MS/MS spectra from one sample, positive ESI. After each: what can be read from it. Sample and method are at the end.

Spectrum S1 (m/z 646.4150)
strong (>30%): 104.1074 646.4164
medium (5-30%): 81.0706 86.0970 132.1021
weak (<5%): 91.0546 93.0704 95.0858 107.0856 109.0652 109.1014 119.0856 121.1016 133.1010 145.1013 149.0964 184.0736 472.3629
Ranked ion formulas (unconfirmed): C33H60NO11+ (95% of fragment height). If right, neutral C33H59NO11, [M+H]+. Assuming C33H60NO11+: fragments: 132.1021 C6H14NO2+, 104.1074 C5H14NO+, 86.0970 C5H12N+, 81.0706 C6H9+. Observed at 10.4 min.

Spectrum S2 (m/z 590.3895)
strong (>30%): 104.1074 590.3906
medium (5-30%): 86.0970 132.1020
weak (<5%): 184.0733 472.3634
Ranked ion formulas (unconfirmed): C30H56NO10+ (96% of fragment height). Assuming C30H56NO10+: fragments: 472.3634 C26H50NO6+, 132.1020 C6H14NO2+, 104.1074 C5H14NO+, 86.0970 C5H12N+. Observed at 10.4 min.

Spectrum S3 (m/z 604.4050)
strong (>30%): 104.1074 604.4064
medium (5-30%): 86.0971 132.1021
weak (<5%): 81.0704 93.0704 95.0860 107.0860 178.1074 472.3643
Low-mass fragments fit 132.1021 C6H14NO2+, 104.1074 C5H14NO+. Possible markers: 104.1074 (choline). Ranked ion formulas (unconfirmed): C31H58NO10+ (94% of fragment height). Observed at 10.4 min.

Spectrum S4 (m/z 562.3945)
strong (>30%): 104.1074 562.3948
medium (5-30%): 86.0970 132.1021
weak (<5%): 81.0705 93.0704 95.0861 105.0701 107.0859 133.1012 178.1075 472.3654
Low-mass fragments fit 132.1021 C6H14NO2+, 104.1074 C5H14NO+, 86.0970 C5H12N+. Possible markers: 104.1074 (choline). Ranked ion formulas (unconfirmed): C29H56NO9+ (92% of fragment height). Observed at 10.4 min.

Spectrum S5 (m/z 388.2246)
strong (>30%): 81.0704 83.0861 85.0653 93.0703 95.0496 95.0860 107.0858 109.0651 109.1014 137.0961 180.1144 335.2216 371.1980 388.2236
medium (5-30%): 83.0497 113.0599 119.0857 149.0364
Losses from the precursor: NH3 to 371.1980. Low-mass fragments fit 137.0961 C9H13O+, 119.0857 C9H11+, 113.0599 C6H9O2+, 109.1014 C8H13+, 109.0651 C7H9O+, 107.0858 C8H11+, 95.0860 C7H11+, 95.0496 C6H7O+, 93.0703 C7H9+, 85.0653 C5H9O+, 83.0861 C6H11+, 83.0497 C5H7O+, 81.0704 C6H9+. Ranked ion formulas (unconfirmed): C20H35ClNO4+ (100% of fragment height); C24H31NNaO2+ (100% of fragment height). Observed at 10.4 min.

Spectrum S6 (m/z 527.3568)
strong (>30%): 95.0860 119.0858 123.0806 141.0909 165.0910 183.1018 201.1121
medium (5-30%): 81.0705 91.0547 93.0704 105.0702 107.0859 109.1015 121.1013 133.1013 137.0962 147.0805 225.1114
Best ion formula, uncertain: C29H51O8+. Observed at 10.4 min.
Assigned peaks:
- m/z 81.0705 C6H9+
- m/z 91.0547 C7H7+
- m/z 93.0704 C7H9+
- m/z 95.0860 C7H11+
- m/z 105.0702 C8H9+
- m/z 107.0859 C8H11+
- m/z 109.1015 C8H13+
- m/z 119.0858 C9H11+
- m/z 137.0962 C9H13O+
- m/z 141.0909 C8H13O2+
- m/z 147.0805 C10H11O+
- m/z 165.0910 C10H13O2+
- m/z 183.1018 C10H15O3+
- m/z 201.1121 C10H17O4+
- m/z 225.1114 C12H17O4+

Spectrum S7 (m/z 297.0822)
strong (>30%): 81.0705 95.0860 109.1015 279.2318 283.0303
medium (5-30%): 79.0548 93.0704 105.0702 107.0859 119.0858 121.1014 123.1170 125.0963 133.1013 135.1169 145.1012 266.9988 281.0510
Low-mass fragments fit 95.0860 C7H11+, 93.0704 C7H9+, 81.0705 C6H9+, 79.0548 C6H7+. Observed at 10.5 min.

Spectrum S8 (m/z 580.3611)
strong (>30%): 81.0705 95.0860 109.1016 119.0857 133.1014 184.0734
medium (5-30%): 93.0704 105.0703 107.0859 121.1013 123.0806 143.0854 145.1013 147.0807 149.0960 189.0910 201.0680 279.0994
Best ion formula, uncertain: C28H55NO9P+. The call may need more than this one scan. Observed at 10.5 min.
Assigned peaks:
- m/z 81.0705 C6H9+
- m/z 93.0704 C7H9+
- m/z 95.0860 C7H11+
- m/z 105.0703 C8H9+
- m/z 107.0859 C8H11+
- m/z 109.1016 C8H13+
- m/z 119.0857 C9H11+
- m/z 143.0854 C11H11+
- m/z 147.0807 C10H11O+
- m/z 149.0960 C10H13O+
- m/z 184.0734 C5H15NO4P+
- m/z 189.0910 C12H13O2+
- m/z 201.0680 C9H14O3P+
- m/z 279.0994 C11H20O6P+

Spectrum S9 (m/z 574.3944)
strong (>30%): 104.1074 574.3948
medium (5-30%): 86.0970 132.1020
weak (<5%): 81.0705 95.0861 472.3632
Ranked ion formulas (unconfirmed): C30H56NO9+ (92% of fragment height). Assuming C30H56NO9+: main product ions: 472.3632 C26H50NO6+, 132.1020 C6H14NO2+, 104.1074 C5H14NO+, 86.0970 C5H12N+. Observed at 10.5 min.

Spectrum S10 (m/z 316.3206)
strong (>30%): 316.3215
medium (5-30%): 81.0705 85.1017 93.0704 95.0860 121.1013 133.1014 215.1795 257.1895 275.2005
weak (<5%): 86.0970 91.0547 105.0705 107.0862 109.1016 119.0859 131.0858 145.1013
Best ion formula, uncertain: C19H42NO2+. The call may need more than this one scan. Observed at 10.5 min.

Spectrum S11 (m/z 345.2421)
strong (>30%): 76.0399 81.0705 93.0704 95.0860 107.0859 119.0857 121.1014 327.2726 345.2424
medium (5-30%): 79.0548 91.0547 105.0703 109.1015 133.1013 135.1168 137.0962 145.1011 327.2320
Ion formula C22H33O3+; adduct and structure open. Observed at 10.6 min.
Assigned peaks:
- m/z 79.0548 C6H7+
- m/z 81.0705 C6H9+
- m/z 91.0547 C7H7+
- m/z 93.0704 C7H9+
- m/z 95.0860 C7H11+
- m/z 105.0703 C8H9+
- m/z 107.0859 C8H11+
- m/z 109.1015 C8H13+
- m/z 119.0857 C9H11+
- m/z 135.1168 C10H15+
- m/z 137.0962 C9H13O+
- m/z 327.2320 C22H31O2+ (H2O lost)
- m/z 345.2424 C22H33O3+ (precursor)

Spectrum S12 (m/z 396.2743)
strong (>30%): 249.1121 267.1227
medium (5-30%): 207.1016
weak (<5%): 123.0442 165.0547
Best ion formula, uncertain: C22H38NO5+. Some main peaks are unassigned, so the spectrum may be mixed. Observed at 10.6 min.

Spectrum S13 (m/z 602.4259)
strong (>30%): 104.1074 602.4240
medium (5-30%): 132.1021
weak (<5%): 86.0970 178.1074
Low-mass fragments fit 132.1021 C6H14NO2+, 104.1074 C5H14NO+. Possible markers: 104.1074 (choline). Ranked ion formulas (unconfirmed): C32H60NO9+ (93% of fragment height). Observed at 10.6 min.

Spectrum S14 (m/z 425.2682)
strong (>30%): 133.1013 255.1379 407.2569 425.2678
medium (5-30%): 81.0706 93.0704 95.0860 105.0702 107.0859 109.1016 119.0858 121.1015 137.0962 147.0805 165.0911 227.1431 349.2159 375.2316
Ion formula C27H37O4+; adduct and structure open. Observed at 10.7 min.
Assigned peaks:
- m/z 81.0706 C6H9+
- m/z 93.0704 C7H9+
- m/z 95.0860 C7H11+
- m/z 105.0702 C8H9+
- m/z 107.0859 C8H11+
- m/z 109.1016 C8H13+
- m/z 119.0858 C9H11+
- m/z 137.0962 C9H13O+
- m/z 147.0805 C10H11O+
- m/z 165.0911 C10H13O2+
- m/z 227.1431 C16H19O+
- m/z 255.1379 C17H19O2+
- m/z 349.2159 C24H29O2+ (C3H8O2 lost)
- m/z 375.2316 C26H31O2+ (CH6O2 lost)
- m/z 425.2678 C27H37O4+ (precursor)

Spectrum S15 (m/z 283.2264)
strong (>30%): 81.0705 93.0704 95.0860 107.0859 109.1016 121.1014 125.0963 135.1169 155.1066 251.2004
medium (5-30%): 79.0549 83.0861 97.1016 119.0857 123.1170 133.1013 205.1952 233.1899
Tentatively the lipid FA 16:2;O methyl ester (C17H30O3, [M+H]+). Observed at 10.7 min.
Assigned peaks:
- m/z 79.0549 C6H7+
- m/z 81.0705 C6H9+
- m/z 83.0861 C6H11+
- m/z 93.0704 C7H9+
- m/z 95.0860 C7H11+
- m/z 97.1016 C7H13+
- m/z 107.0859 C8H11+
- m/z 109.1016 C8H13+
- m/z 119.0857 C9H11+
- m/z 123.1170 C9H15+
- m/z 125.0963 C8H13O+
- m/z 135.1169 C10H15+
- m/z 155.1066 C9H15O2+
- m/z 205.1952 C15H25+ (C2H6O3 lost)
- m/z 233.1899 C16H25O+ (CH6O2 lost)
- m/z 251.2004 C16H27O2+ (CH4O lost)

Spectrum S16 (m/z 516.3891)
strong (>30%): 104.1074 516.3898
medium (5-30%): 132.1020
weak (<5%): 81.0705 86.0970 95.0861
Tentatively LDGCC 18:1, CCCCCCCCC=CCCCCCCCC(=O)OCC(O)COC(OCC[N+](C)(C)C)C(=O)[O-] or a related isomer (C28H53NO7, [M+H]+). This scan alone may not settle the call. Observed at 10.7 min.
Assigned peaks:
- m/z 104.1074 C5H14NO+
- m/z 132.1020 C6H14NO2+
- m/z 516.3898 C28H54NO7+ (precursor)
Possible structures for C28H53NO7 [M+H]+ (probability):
- 0.59 LDGCC 18:1, CCCCCCCCC=CCCCCCCCC(=O)OCC(O)COC(OCC[N+](C)(C)C)C(=O)[O-]
- 0.41 something else

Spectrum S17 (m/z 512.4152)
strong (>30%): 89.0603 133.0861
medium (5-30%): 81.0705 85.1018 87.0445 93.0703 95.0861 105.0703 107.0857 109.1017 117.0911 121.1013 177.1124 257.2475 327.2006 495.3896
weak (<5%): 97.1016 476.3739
Tentatively Dodecylheptaglycol, CCCCCCCCCCCCOCCOCCOCCOCCOCCOCCOCCO or a related isomer (C26H54O8, [M+NH4]+). Class: Organooxygen compounds. Observed at 10.8 min.
Assigned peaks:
- m/z 81.0705 C6H9+
- m/z 85.1018 C6H13+
- m/z 87.0445 C4H7O2+
- m/z 89.0603 C4H9O2+
- m/z 93.0703 C7H9+
- m/z 95.0861 C7H11+
- m/z 97.1016 C7H13+
- m/z 105.0703 C8H9+
- m/z 107.0857 C8H11+
- m/z 109.1017 C8H13+
- m/z 117.0911 C6H13O2+
- m/z 177.1124 C8H17O4+
- m/z 257.2475 C16H33O2+
- m/z 327.2006 C14H31O8+
- m/z 495.3896 C26H55O8+ (NH3 lost)
Possible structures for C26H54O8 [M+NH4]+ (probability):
- 0.66 Dodecylheptaglycol, CCCCCCCCCCCCOCCOCCOCCOCCOCCOCCOCCO
- 0.34 something else

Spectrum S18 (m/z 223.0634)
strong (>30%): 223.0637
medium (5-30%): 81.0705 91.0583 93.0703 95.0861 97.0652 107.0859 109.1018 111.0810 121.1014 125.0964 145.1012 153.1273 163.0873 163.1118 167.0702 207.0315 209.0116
Low-mass fragments fit 125.0964 C8H13O+, 111.0810 C7H11O+, 107.0859 C8H11+, 97.0652 C6H9O+, 95.0861 C7H11+, 93.0703 C7H9+, 81.0705 C6H9+. Observed at 10.8 min.

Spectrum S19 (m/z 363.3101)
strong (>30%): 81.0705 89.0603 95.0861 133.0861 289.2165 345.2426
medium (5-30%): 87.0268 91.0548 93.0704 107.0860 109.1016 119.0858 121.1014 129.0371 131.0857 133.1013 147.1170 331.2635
[M+H]+ of C20H42O5; probably 3,6,9,12-Tetraoxatetracosan-1-ol, CCCCCCCCCCCCOCCOCCOCCOCCO or a near isomer. Observed at 10.8 min.
Assigned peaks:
- m/z 81.0705 C6H9+
- m/z 91.0548 C7H7+
- m/z 93.0704 C7H9+
- m/z 95.0861 C7H11+
- m/z 107.0860 C8H11+
- m/z 109.1016 C8H13+
- m/z 119.0858 C9H11+
- m/z 147.1170 C11H15+
Possible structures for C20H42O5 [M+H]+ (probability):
- 0.42 3,6,9,12-Tetraoxatetracosan-1-ol, CCCCCCCCCCCCOCCOCCOCCOCCO
- 0.58 something else

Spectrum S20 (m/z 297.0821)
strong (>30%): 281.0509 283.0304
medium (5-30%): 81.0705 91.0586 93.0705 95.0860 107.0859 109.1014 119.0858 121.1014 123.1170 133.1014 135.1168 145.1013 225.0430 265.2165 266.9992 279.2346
Reads as metal adduct ion. Observed at 10.8 min.

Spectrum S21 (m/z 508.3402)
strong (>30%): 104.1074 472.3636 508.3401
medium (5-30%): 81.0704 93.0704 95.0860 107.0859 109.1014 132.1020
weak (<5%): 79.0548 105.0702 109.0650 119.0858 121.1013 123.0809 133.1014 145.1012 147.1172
Losses from the precursor: HCl to 472.3636. Low-mass fragments fit 132.1020 C6H14NO2+, 109.1014 C8H13+, 107.0859 C8H11+, 104.1074 C5H14NO+, 95.0860 C7H11+, 93.0704 C7H9+, 81.0704 C6H9+. Possible markers: 104.1074 (choline). Observed at 10.9 min.

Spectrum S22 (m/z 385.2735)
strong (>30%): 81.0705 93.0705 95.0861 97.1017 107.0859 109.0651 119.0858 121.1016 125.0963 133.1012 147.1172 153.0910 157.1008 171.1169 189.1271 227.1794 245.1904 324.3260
Ion formula C25H37O3+; adduct and structure open. Observed at 10.9 min.
Assigned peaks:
- m/z 81.0705 C6H9+
- m/z 93.0705 C7H9+
- m/z 95.0861 C7H11+
- m/z 97.1017 C7H13+
- m/z 107.0859 C8H11+
- m/z 109.0651 C7H9O+
- m/z 119.0858 C9H11+
- m/z 125.0963 C8H13O+
- m/z 147.1172 C11H15+
- m/z 153.0910 C9H13O2+
- m/z 157.1008 C12H13+
- m/z 171.1169 C13H15+
- m/z 189.1271 C13H17O+
- m/z 227.1794 C17H23+
- m/z 245.1904 C17H25O+

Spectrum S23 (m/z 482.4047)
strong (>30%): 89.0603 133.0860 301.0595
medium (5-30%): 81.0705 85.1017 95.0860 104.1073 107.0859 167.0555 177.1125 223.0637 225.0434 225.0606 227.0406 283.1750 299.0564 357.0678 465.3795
Ion C25H56NO7+, likely [M+NH4]+ of C25H52O7; structure open. Class: Organooxygen compounds. This scan alone may not settle the call. Observed at 10.9 min.
Assigned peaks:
- m/z 81.0705 C6H9+
- m/z 85.1017 C6H13+
- m/z 95.0860 C7H11+
- m/z 107.0859 C8H11+
- m/z 167.0555 C5H11O6+
- m/z 283.1750 C12H27O7+
- m/z 465.3795 C25H53O7+ (NH3 lost)
Possible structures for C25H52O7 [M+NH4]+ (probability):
- 0.30 CCCCCCCCCCCCCOCCOCCOCCOCCOCCOCCO
- 0.11 CC(C)CCCCCCCCCCOCCOCCOCCOCCOCCOCCO
- 0.59 something else

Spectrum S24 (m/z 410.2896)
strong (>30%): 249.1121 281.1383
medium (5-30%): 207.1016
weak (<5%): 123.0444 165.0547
Ion formula C23H40NO5+; adduct and structure open. This scan alone may not settle the call. Some main peaks are unassigned, so the spectrum may be mixed. Observed at 11.0 min.

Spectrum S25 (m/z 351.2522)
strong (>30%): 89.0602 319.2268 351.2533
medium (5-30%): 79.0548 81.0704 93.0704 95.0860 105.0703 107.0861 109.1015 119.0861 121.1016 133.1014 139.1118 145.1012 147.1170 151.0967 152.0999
Best ion formula, uncertain: C21H35O4+. This scan alone may not settle the call. Observed at 11.0 min.
Assigned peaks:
- m/z 79.0548 C6H7+
- m/z 81.0704 C6H9+
- m/z 93.0704 C7H9+
- m/z 95.0860 C7H11+
- m/z 105.0703 C8H9+
- m/z 107.0861 C8H11+
- m/z 109.1015 C8H13+
- m/z 119.0861 C9H11+
- m/z 139.1118 C9H15O+
- m/z 147.1170 C11H15+
- m/z 151.0967 C6H15O4+
- m/z 319.2268 C20H31O3+ (CH4O lost)
- m/z 351.2533 C21H35O4+ (precursor)

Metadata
Source given for the study: environmental samples
Acquired on: Q Exactive
Material: seawater dissolved organic matter
Method: IODA acquisition, positive mode
Project: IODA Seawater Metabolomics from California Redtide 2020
